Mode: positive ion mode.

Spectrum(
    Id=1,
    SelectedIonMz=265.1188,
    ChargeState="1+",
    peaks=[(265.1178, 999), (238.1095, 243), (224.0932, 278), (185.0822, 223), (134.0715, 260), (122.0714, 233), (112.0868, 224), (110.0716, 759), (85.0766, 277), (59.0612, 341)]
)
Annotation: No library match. Formula: undetermined. By mass alone: 85.0766 C4H9N2+, 59.0612 C2H7N2+. Observed at 12.1 min.

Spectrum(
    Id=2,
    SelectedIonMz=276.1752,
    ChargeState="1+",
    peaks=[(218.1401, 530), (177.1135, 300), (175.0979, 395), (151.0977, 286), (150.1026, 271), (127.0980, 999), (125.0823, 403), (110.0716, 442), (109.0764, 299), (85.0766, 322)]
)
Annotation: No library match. Formula: undetermined. By mass alone: 85.0766 C4H9N2+. Observed at 12.1 min.

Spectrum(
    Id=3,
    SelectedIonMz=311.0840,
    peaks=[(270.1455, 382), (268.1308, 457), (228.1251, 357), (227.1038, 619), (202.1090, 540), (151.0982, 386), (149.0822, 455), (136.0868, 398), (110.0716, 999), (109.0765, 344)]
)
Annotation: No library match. Formula: undetermined. By mass alone: 109.0765 C6H9N2+. Observed at 12.1 min.

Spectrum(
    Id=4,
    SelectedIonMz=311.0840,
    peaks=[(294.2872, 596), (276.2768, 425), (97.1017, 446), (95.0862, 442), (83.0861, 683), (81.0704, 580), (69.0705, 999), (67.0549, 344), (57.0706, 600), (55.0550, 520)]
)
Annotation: Ion formula probably C12H15N4O4S+. A better scan would help confirm this. Observed at 8.6 min.
Peak formulas, by exact mass: 55.0550 C4H7+; 57.0706 C4H9+; 67.0549 C5H7+; 69.0705 C5H9+; 81.0704 C6H9+; 83.0861 C6H11+; 95.0862 C7H11+
Chance of each structure for C12H14N4O4S [M+H]+: Sulfadimethoxine, COc1cc(NS(=O)(=O)c2ccc(N)cc2)nc(OC)n1, p=0.36; sulphamoprine, COc1cc(OC)nc(NS(=O)(=O)c2ccc(N)cc2)n1, p=0.04; none of these, p=0.60

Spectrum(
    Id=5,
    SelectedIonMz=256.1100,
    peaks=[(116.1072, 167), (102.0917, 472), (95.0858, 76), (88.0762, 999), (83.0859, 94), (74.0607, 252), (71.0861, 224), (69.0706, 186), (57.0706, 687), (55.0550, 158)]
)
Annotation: Ion formula probably C13H19ClNO2+. A better scan would help confirm this. Observed at 7.7 min.
Peak formulas, by exact mass: 55.0550 C4H7+; 57.0706 C4H9+ (C9H10ClNO2 lost); 69.0706 C5H9+ (C8H10ClNO2 lost); 71.0861 C5H11+ (C8H8ClNO2 lost); 74.0607 C3H8NO+ (C10H11ClO lost); 83.0859 C6H11+ (C7H8ClNO2 lost); 88.0762 C4H10NO+ (C9H9ClO lost); 95.0858 C7H11+ (C6H8ClNO2 lost); 102.0917 C5H12NO+ (C8H7ClO lost); 116.1072 C6H14NO+ (C7H5ClO lost)

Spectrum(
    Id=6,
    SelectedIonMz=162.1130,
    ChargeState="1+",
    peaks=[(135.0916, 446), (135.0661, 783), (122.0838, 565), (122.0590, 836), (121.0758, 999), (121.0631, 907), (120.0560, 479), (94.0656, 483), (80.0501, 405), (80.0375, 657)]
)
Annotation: Composition C7H16NO3+; not identified further. A better scan would help confirm this. Some main peaks are unassigned, so the spectrum may be mixed. Observed at 11.3 min.

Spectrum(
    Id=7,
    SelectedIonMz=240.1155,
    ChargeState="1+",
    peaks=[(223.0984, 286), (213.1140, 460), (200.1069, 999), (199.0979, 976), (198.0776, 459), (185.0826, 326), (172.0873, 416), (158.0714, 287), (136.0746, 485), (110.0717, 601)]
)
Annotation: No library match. Formula: undetermined. Observed at 11.0 min.

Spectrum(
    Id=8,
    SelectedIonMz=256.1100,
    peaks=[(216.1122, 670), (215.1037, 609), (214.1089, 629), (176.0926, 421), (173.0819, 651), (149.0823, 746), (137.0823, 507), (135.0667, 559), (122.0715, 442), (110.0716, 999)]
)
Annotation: Probably not a sample metabolite as such: magnesium adduct ion, MgC18H16+. Observed at 11.2 min.

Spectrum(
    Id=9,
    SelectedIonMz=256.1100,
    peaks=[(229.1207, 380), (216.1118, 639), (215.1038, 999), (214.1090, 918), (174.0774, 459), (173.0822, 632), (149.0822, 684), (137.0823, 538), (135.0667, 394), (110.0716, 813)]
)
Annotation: Probably not a sample metabolite as such: magnesium adduct ion, MgC18H16+. Observed at 12.1 min.

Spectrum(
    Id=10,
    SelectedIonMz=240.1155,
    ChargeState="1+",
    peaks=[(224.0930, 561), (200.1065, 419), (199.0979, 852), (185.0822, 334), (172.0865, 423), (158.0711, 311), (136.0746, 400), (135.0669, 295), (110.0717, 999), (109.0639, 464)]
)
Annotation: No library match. Formula: undetermined. Observed at 12.1 min.

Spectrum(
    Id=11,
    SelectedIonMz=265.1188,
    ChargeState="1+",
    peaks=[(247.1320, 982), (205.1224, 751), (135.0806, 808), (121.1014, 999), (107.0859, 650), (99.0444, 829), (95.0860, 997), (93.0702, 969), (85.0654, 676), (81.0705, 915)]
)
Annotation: Composition C13H17N2O4+; not identified further. A better scan would help confirm this. Observed at 8.0 min.
Peak formulas, by exact mass: 81.0705 C6H9+ (C7H8N2O4 lost); 85.0654 C5H9O+ (C8H8N2O3 lost); 93.0702 C7H9+ (C6H8N2O4 lost); 95.0860 C7H11+ (C6H6N2O4 lost); 99.0444 C5H7O2+ (C8H10N2O2 lost); 107.0859 C8H11+ (C5H6N2O4 lost); 121.1014 C9H13+ (C4H4N2O4 lost); 135.0806 C9H11O+ (C4H6N2O3 lost)

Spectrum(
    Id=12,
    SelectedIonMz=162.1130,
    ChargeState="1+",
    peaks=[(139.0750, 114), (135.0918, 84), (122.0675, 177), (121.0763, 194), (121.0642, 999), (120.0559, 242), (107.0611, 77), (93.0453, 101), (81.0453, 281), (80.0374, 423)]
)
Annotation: Composition C7H16NO3+; not identified further. A better scan would help confirm this. Some main peaks are unassigned, so the spectrum may be mixed. Observed at 9.7 min.

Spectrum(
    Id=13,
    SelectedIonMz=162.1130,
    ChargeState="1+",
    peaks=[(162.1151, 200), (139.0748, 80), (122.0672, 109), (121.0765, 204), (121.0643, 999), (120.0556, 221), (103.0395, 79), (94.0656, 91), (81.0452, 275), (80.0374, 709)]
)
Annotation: Ion formula probably C7H16NO3+. The call may need more than this one scan. Some main peaks are unassigned, so the spectrum may be mixed. Observed at 10.7 min.

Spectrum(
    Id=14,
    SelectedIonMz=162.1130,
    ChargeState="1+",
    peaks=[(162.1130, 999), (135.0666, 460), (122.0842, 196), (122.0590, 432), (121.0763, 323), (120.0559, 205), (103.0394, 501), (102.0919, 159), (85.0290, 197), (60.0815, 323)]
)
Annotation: Ion formula probably C7H16NO3+. Observed at 12.1 min.

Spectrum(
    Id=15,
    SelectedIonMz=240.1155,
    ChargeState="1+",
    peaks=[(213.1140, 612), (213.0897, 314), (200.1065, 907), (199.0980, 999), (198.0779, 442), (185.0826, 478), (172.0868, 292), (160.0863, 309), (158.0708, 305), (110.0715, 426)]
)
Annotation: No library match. Formula: undetermined. Observed at 11.4 min.

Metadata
Mass spectrometer: Q Exactive Plus
This injection: material: carnitine; dose: 50 uM; run type: standard
Title: Swabbing Project Massive Documents data
Keywords: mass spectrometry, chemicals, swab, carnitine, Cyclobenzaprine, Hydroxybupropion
